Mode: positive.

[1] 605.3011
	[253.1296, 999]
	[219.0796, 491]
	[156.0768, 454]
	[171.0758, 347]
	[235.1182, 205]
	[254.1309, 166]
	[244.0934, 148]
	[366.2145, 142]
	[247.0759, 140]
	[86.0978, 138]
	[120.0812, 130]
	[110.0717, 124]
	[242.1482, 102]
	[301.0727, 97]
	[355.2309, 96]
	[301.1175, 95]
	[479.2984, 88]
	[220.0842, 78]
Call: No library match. No formula scored well. Fragments with one fitting formula: 156.0768 C6H10N3O2+, 120.0812 C8H10N+, 110.0717 C5H8N3+. Eluted at 4.0 min.

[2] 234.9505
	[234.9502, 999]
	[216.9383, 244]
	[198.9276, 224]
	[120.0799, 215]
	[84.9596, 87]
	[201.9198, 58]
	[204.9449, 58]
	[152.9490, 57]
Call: Reads as inorganic or metal-containing ion. This scan alone may not settle the call. Eluted at 2.6 min.

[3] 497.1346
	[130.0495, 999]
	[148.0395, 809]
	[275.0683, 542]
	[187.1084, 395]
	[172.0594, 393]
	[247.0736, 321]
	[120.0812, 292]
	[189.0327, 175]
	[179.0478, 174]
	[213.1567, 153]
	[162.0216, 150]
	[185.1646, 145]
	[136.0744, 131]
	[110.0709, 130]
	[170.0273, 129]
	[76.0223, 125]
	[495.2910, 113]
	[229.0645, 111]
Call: Likely formula C20H24N4O9S ([M+H]+, ion C20H25N4O9S+). Class: Carboxylic acids and derivatives. Eluted at 3.6 min.
Peak formulas, by exact mass: m/z 76.0223 C2H6NS+ | m/z 110.0709 C5H8N3+ | m/z 120.0812 C8H10N+ | m/z 130.0495 C5H8NO3+ | m/z 136.0744 C6H8N4+• | m/z 148.0395 C8H6NO2+ | m/z 162.0216 C5H8NO3S+ | m/z 170.0273 C7H8NO2S+ | m/z 172.0594 C5H8N4O3+• | m/z 187.1084 C8H15N2O3+ | m/z 247.0736 C15H9N3O+•
Chance of each structure for C20H24N4O9S [M+H]+: CC(=O)NC(CCC(=O)NC(CSC(=O)c1ccccc1NC=O)C(=O)NCC(=O)O)C(=O)O (in silico): 10% | none of these: 90%

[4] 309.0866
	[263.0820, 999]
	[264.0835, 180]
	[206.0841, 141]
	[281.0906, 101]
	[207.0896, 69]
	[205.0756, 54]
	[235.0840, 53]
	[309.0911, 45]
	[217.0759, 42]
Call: Likely Flazin, O=C(O)c1cc2c([nH]c3ccccc32)c(-c2ccc(CO)o2)n1 (C17H12N2O4, [M+H]+). Eluted at 4.5 min.
Peak formulas, by exact mass: m/z 205.0756 C14H9N2+ | m/z 206.0841 C14H10N2+• | m/z 217.0759 C15H9N2+ (loss of C2H4O4) | m/z 263.0820 C16H11N2O2+ (loss of CH2O2)
Chance of each structure for C17H12N2O4 [M+H]+: Flazin, O=C(O)c1cc2c([nH]c3ccccc32)c(-c2ccc(CO)o2)n1: 81% | none of these: 19%

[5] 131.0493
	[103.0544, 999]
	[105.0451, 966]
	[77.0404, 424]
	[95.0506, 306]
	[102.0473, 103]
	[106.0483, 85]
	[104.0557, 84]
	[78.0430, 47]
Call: Ion formula probably C9H7O+. This scan alone may not settle the call. Eluted at 3.9 min.

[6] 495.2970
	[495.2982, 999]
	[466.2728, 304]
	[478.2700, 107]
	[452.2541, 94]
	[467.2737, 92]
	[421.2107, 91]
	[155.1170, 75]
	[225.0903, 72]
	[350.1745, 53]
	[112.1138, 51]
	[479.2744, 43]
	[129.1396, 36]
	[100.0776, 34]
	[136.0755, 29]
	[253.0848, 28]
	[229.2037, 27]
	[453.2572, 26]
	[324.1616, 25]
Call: Likely formula C28H38N4O4 ([M+H]+, ion C28H39N4O4+). Class: Macrolactams. Eluted at 3.5 min.
Peak formulas, by exact mass: m/z 129.1396 C7H17N2+ | m/z 136.0755 C8H10NO+ | m/z 155.1170 C8H15N2O+ | m/z 225.0903 C15H13O2+ | m/z 350.1745 C22H24NO3+ | m/z 421.2107 C25H29N2O4+ (loss of C3H10N2) | m/z 452.2541 C26H34N3O4+ (loss of C2H5N) | m/z 478.2700 C28H36N3O4+ (loss of NH3) | m/z 495.2982 precursor
Chance of each structure for C28H38N4O4 [M+H]+: O=C1CC2NCCCNCCCCN(CCCN1)C(=O)CCc1ccc(O)c(c1)Oc1ccc2cc1 (in silico): 17% | none of these: 83%

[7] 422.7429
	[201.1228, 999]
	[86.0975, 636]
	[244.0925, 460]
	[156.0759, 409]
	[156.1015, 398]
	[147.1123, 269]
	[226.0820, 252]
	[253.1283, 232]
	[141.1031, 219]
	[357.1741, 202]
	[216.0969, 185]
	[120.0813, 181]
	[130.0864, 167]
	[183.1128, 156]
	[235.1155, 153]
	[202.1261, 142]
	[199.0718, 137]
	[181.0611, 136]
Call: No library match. No formula scored well. Fragments with one fitting formula: 156.1015 C8H14NO2+, 147.1123 C6H15N2O2+, 130.0864 C6H12NO2+, 120.0813 C8H10N+. Possible markers: 120.0813 (phenylalanine immonium). Eluted at 3.8 min.

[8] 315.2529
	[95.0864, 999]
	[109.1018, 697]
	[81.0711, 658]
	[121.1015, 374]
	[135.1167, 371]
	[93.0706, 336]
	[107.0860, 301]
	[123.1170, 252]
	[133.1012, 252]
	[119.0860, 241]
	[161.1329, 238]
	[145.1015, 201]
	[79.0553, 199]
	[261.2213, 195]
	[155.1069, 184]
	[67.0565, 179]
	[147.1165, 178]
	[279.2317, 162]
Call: Likely formula C18H34O4 ([M+H]+, ion C18H35O4+). Eluted at 5.9 min.
Peak formulas, by exact mass: m/z 93.0706 C7H9+ | m/z 95.0864 C7H11+ | m/z 107.0860 C8H11+ | m/z 109.1018 C8H13+ | m/z 119.0860 C9H11+ | m/z 121.1015 C9H13+ | m/z 123.1170 C9H15+ | m/z 133.1012 C10H13+ | m/z 135.1167 C10H15+ | m/z 145.1015 C11H13+ | m/z 147.1165 C11H15+ | m/z 155.1069 C9H15O2+ | m/z 161.1329 C12H17+ | m/z 261.2213 C18H29O+ (loss of 3 H2O) | m/z 279.2317 C18H31O2+ (loss of 2 H2O)
Chance of each structure for C18H34O4 [M+H]+: 18-hydroxy-(9,10)-epoxy-octadecanoate, O=C(O)CCCCCCCC1OC1CCCCCCCCO: 11% | none of these: 89%

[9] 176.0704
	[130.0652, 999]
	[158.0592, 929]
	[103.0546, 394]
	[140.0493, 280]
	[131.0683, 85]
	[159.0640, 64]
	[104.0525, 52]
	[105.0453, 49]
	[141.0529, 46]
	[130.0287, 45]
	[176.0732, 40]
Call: Ion formula probably C10H10NO2+. May be an in-source fragment. Eluted at 2.8 min.
Peak formulas, by exact mass: m/z 103.0546 C8H7+ (loss of C2H3NO2) | m/z 130.0652 C9H8N+ (loss of CH2O2) | m/z 140.0493 C10H6N+ (loss of 2 H2O) | m/z 158.0592 C10H8NO+ (loss of H2O)

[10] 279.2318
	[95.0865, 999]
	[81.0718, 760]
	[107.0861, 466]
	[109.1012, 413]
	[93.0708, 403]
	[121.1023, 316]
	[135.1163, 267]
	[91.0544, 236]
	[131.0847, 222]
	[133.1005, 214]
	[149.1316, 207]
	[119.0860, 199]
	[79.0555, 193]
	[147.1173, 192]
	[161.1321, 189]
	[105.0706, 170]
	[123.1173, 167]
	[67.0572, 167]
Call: Likely the lipid FA 18:3 (C18H30O2, [M+H]+). Eluted at 5.9 min.
Peak formulas, by exact mass: m/z 91.0544 C7H7+ | m/z 93.0708 C7H9+ | m/z 95.0865 C7H11+ | m/z 105.0706 C8H9+ | m/z 107.0861 C8H11+ | m/z 109.1012 C8H13+ | m/z 119.0860 C9H11+ | m/z 123.1173 C9H15+ | m/z 131.0847 C10H11+ | m/z 133.1005 C10H13+ | m/z 135.1163 C10H15+ | m/z 147.1173 C11H15+ | m/z 149.1316 C11H17+ | m/z 161.1321 C12H17+

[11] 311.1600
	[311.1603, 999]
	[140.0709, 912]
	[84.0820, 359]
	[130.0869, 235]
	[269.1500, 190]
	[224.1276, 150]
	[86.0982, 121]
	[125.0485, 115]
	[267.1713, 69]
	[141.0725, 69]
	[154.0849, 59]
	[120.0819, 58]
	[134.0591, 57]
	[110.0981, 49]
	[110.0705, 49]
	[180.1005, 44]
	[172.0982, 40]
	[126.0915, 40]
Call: Likely formula C15H22N2O5 ([M+H]+, ion C15H23N2O5+). This scan alone may not settle the call. Eluted at 3.0 min.
Peak formulas, by exact mass: m/z 126.0915 C7H12NO+ | m/z 130.0869 C6H12NO2+ | m/z 134.0591 C8H8NO+ | m/z 140.0709 C7H10NO2+ | m/z 224.1276 C12H18NO3+ (loss of C3H5NO2) | m/z 267.1713 C14H23N2O3+ (loss of CO2) | m/z 269.1500 C13H21N2O4+ (loss of C2H2O) | m/z 311.1603 precursor

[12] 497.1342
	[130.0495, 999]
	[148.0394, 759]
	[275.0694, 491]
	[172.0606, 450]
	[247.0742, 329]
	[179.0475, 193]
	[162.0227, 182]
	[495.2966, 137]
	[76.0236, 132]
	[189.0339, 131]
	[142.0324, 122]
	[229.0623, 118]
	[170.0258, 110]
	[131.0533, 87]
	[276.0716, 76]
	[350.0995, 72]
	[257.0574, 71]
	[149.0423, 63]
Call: Likely formula C20H24N4O9S ([M+H]+, ion C20H25N4O9S+). Class: Carboxylic acids and derivatives. Eluted at 3.5 min.
Peak formulas, by exact mass: m/z 130.0495 C5H8NO3+ | m/z 142.0324 C6H8NOS+ | m/z 148.0394 C8H6NO2+ | m/z 162.0227 C5H8NO3S+ | m/z 170.0258 C5H6N4OS+• | m/z 172.0606 C7H10NO4+ | m/z 247.0742 C9H15N2O4S+
Chance of each structure for C20H24N4O9S [M+H]+: CC(=O)NC(CCC(=O)NC(CSC(=O)c1ccccc1NC=O)C(=O)NCC(=O)O)C(=O)O (in silico): 10% | none of these: 90%

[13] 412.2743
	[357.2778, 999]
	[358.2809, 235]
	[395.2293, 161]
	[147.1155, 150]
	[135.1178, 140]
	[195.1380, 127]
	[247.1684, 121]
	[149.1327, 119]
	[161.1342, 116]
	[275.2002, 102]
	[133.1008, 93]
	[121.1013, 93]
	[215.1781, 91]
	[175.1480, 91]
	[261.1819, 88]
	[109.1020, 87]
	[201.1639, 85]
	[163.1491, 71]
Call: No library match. No formula scored well. Fragments with one fitting formula: 149.1327 C11H17+, 133.1008 C10H13+, 121.1013 C9H13+. Eluted at 6.3 min.

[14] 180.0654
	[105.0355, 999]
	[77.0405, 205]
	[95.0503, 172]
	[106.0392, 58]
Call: The ion is C9H10NO3+. This scan alone may not settle the call. Much of the strong signal is not assigned to this ion. Eluted at 3.1 min.

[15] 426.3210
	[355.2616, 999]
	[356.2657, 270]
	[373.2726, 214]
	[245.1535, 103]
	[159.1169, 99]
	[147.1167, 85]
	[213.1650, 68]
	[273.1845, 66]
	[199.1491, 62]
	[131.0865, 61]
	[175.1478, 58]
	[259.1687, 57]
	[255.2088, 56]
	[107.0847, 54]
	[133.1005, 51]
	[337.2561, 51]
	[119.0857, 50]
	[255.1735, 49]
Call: The ion is C24H44NO5+. Eluted at 5.7 min.

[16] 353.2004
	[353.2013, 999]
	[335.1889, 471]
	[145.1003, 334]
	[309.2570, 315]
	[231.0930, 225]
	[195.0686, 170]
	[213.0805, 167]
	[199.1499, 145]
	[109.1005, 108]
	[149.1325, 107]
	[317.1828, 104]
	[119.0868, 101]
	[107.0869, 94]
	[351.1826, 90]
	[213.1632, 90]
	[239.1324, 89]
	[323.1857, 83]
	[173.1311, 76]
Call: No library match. No formula scored well. Mass differences fit H2O to 335.1889. Fragments with one fitting formula: 149.1325 C11H17+. Eluted at 6.0 min.

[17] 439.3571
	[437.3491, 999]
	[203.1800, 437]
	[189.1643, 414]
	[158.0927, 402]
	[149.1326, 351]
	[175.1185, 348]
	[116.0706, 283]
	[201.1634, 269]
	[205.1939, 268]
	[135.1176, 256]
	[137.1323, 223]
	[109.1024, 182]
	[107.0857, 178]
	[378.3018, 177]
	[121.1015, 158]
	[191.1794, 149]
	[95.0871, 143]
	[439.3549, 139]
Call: The ion is C30H47O2+. Eluted at 6.4 min.
Peak formulas, by exact mass: m/z 107.0857 C8H11+ | m/z 121.1015 C9H13+ | m/z 135.1176 C10H15+ | m/z 137.1323 C10H17+ | m/z 149.1326 C11H17+ | m/z 189.1643 C14H21+ | m/z 191.1794 C14H23+ | m/z 201.1634 C15H21+ | m/z 203.1800 C15H23+

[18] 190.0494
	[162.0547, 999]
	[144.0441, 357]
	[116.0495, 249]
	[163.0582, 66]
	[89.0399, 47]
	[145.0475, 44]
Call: Likely Kynurenic acid, O=C(O)c1cc(=O)c2ccccc2[nH]1 (C10H7NO3, [M+H]+). Class: Quinolines and derivatives. Eluted at 3.1 min.
Peak formulas, by exact mass: m/z 116.0495 C8H6N+ (loss of C2H2O3) | m/z 144.0441 C9H6NO+ (loss of CH2O2) | m/z 162.0547 C9H8NO2+ (loss of CO)
Chance of each structure for C10H7NO3 [M+H]+: Kynurenic acid, O=C(O)c1cc(=O)c2ccccc2[nH]1: 79% | 8-hydroxy-2-quinolinecarboxylic acid, O=C(O)c1ccc2cccc(O)c2n1: 5% | none of these: 16%

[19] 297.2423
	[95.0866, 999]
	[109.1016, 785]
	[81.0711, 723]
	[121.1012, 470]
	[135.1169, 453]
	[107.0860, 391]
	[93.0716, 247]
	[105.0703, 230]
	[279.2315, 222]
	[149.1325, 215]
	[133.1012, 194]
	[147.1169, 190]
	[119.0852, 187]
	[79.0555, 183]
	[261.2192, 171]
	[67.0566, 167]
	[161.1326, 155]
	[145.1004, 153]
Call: The ion is C18H33O3+. Eluted at 5.9 min.
Peak formulas, by exact mass: m/z 105.0703 C8H9+ | m/z 107.0860 C8H11+ | m/z 109.1016 C8H13+ | m/z 119.0852 C9H11+ | m/z 121.1012 C9H13+ | m/z 133.1012 C10H13+ | m/z 135.1169 C10H15+ | m/z 145.1004 C11H13+ | m/z 147.1169 C11H15+ | m/z 149.1325 C11H17+ | m/z 161.1326 C12H17+ | m/z 279.2315 C18H31O2+ (loss of H2O)

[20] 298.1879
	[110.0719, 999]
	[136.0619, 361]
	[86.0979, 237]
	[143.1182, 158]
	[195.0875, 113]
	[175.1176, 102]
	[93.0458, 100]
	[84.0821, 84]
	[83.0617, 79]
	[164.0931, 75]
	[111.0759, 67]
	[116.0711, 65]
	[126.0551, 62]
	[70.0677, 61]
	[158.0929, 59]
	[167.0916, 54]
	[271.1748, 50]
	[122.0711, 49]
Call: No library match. No formula scored well. Fragments with one fitting formula: 167.0916 C6H15O5+, 164.0931 C7H10N5+, 143.1182 C7H15N2O+, 136.0619 C5H6N5+. Possible markers: 136.0619 (protonated adenine). Eluted at 3.1 min.

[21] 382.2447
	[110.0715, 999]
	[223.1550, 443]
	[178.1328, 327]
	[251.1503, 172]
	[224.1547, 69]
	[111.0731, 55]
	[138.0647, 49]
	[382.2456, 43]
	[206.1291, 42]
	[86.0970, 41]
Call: Tentatively CCC(C)C(NC(=O)C(NC(=O)C(N)Cc1cnc[nH]1)C(C)CC)C(=O)O or a related isomer (C18H31N5O4, [M+H]+). Eluted at 3.2 min.
Peak formulas, by exact mass: m/z 86.0970 C5H12N+ | m/z 110.0715 C5H8N3+ | m/z 206.1291 C11H16N3O+ | m/z 223.1550 C11H19N4O+ | m/z 251.1503 C12H19N4O2+ | m/z 382.2456 precursor
Chance of each structure for C18H31N5O4 [M+H]+: CC(C)CC(NC(=O)C(CC(C)C)NC(=O)C(N)Cc1cnc[nH]1)C(=O)O: 16% | CCC(C)C(NC(=O)C(CC(C)C)NC(=O)C(N)Cc1cnc[nH]1)C(=O)O: 8% | CCC(C)C(NC(=O)C(NC(=O)C(N)Cc1cnc[nH]1)C(C)CC)C(=O)O: 8% | CCC(C)C(NC(=O)C(N)Cc1cnc[nH]1)C(=O)NC(CC(C)C)C(=O)O: 6% | none of these: 62%

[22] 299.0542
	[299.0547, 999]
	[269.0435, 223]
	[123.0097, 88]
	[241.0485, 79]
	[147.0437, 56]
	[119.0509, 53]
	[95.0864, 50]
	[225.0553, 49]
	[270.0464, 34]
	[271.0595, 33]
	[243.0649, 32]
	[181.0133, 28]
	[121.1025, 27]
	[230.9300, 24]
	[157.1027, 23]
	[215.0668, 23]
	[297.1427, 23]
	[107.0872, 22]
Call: The ion is C16H11O6+. This scan alone may not settle the call. Eluted at 5.4 min.

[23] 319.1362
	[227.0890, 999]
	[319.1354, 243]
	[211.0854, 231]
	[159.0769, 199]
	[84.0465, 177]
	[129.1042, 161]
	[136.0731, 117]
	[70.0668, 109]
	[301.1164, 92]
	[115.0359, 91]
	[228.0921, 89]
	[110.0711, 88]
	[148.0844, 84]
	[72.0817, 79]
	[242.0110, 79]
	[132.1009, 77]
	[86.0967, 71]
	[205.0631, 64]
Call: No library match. No formula scored well. Fragments with one fitting formula: 110.0711 C5H8N3+, 86.0967 C5H12N+. Eluted at 2.9 min.

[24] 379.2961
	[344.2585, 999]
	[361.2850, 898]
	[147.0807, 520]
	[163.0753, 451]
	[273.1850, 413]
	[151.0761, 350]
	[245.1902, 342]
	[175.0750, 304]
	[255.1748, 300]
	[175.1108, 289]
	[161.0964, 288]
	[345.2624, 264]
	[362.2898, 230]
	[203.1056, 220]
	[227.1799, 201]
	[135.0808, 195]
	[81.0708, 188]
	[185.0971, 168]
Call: Ion formula probably C22H39N2O3+. Eluted at 5.2 min.
Peak formulas, by exact mass: m/z 81.0708 C6H9+ | m/z 135.0808 C9H11O+ | m/z 147.0807 C10H11O+ | m/z 151.0761 C9H11O2+ | m/z 161.0964 C11H13O+ | m/z 163.0753 C10H11O2+ | m/z 175.0750 C11H11O2+ | m/z 185.0971 C13H13O+ | m/z 245.1902 C17H25O+ | m/z 344.2585 C22H34NO2+ (loss of H2O + NH3) | m/z 361.2850 C22H37N2O2+ (loss of H2O)

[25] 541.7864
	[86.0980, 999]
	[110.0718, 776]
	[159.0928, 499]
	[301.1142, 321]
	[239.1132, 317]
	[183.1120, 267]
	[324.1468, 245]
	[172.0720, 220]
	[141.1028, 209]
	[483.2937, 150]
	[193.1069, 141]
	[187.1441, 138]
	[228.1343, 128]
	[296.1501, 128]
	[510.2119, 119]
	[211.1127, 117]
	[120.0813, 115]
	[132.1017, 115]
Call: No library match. No formula scored well. Fragments with one fitting formula: 172.0720 C6H10N3O3+, 141.1028 C7H13N2O+, 132.1017 C6H14NO2+, 120.0813 C8H10N+. Eluted at 4.0 min.

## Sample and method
Organism: Mus musculus
Instrument: maXis
Preparation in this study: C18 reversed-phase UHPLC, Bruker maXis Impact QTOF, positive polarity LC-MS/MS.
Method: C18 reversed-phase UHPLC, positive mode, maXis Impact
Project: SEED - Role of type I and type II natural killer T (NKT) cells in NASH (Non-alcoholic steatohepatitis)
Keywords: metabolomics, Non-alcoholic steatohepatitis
